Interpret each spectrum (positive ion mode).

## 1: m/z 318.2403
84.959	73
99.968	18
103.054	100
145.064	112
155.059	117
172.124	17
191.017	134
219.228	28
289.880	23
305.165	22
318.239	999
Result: Composition C18H33NNaO2+; not identified further. This ion alone may not settle the call. Elutes at 14.1 min.

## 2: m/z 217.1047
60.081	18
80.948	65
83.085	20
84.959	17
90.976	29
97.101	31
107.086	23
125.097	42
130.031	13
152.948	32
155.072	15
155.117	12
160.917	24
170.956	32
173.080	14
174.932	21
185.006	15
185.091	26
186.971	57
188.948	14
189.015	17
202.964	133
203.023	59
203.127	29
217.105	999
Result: Unassigned. Elutes at 14.1 min.

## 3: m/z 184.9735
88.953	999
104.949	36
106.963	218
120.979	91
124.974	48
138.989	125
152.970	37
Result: Reads as inorganic or metal-containing ion. Estimated probability 0.80. Elutes at 14.1 min.

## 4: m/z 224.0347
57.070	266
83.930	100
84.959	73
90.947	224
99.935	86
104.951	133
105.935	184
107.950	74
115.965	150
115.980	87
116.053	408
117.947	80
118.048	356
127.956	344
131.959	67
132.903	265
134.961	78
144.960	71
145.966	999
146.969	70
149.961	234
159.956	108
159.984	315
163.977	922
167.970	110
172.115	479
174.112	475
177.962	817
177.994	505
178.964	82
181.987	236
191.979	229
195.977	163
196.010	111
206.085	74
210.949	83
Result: Reads as inorganic or metal-containing ion. Estimated probability 0.80. Elutes at 14.1 min.

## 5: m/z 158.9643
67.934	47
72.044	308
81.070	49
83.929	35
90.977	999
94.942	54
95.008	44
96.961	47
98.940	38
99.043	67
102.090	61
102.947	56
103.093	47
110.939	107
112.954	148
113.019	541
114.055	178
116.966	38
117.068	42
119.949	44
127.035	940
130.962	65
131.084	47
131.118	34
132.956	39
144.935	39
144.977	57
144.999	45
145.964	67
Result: No confident match or formula. Elutes at 14.0 min.

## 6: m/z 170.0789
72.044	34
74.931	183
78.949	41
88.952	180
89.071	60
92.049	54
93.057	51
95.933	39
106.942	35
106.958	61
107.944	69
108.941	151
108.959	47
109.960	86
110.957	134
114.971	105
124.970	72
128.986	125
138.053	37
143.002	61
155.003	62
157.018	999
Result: Best ion formula, uncertain: C6H13NNaO3+. This ion alone may not settle the call. Much of the strong signal is not assigned to this ion. Elutes at 14.1 min.

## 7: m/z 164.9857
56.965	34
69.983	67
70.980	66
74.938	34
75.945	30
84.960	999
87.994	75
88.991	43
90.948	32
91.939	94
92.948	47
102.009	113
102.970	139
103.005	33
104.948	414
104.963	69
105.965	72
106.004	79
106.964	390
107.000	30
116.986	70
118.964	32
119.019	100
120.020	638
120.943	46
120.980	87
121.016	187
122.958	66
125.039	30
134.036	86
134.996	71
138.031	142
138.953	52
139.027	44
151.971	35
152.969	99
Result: Reads as inorganic or metal-containing ion. Estimated probability 0.80. Elutes at 14.1 min.

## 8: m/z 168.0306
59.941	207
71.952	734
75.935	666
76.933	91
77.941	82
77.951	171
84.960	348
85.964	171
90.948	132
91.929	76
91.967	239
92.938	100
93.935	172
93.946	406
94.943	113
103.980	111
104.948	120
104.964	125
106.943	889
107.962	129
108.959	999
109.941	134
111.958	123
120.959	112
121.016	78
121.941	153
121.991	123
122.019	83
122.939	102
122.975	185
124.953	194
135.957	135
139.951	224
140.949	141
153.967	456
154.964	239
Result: Reads as inorganic or metal-containing ion. Estimated probability 0.80. Elutes at 14.1 min.

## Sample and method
Source: Mus musculus
Instrument: Q Exactive HF
Study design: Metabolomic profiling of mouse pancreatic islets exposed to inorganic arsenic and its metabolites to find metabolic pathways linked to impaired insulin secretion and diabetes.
Run details: material: pancreatic islets
Study: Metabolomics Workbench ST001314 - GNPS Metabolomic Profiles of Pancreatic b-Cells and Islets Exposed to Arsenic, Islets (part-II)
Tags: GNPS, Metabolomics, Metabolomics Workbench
